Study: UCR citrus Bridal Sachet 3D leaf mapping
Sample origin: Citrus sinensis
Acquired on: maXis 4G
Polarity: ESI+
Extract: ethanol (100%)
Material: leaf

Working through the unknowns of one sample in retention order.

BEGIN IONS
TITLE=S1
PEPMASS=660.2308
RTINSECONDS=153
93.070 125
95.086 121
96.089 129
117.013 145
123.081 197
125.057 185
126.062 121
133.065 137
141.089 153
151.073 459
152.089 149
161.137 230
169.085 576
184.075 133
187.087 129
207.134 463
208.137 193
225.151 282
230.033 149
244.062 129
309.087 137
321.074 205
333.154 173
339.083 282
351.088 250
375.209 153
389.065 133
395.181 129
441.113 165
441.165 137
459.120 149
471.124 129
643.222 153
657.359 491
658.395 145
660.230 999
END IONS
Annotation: Small ions: 95.086 C7H11+, 93.070 C7H9+.

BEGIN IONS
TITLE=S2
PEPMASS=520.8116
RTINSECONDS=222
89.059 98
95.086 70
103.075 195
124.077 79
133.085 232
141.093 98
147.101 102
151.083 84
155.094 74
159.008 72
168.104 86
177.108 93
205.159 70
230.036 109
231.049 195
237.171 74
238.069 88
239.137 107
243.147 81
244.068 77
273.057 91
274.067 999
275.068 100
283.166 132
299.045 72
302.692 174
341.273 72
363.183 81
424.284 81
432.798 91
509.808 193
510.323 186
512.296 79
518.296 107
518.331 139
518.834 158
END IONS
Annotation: Small ions: 124.077 C7H10NO+, 95.086 C7H11+, 89.059 C4H9O2+.

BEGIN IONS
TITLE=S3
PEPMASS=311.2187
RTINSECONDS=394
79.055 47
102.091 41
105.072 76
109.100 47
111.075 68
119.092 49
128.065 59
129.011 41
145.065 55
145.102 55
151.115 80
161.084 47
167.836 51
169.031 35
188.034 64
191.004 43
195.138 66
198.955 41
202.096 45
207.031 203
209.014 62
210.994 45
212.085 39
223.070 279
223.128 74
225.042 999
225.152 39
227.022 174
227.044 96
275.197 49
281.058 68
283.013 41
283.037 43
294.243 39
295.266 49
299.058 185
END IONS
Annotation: Tentative composition C18H31O4+. This spectrum alone may not be enough to confirm it. Some main peaks are unassigned, so the spectrum may be mixed.
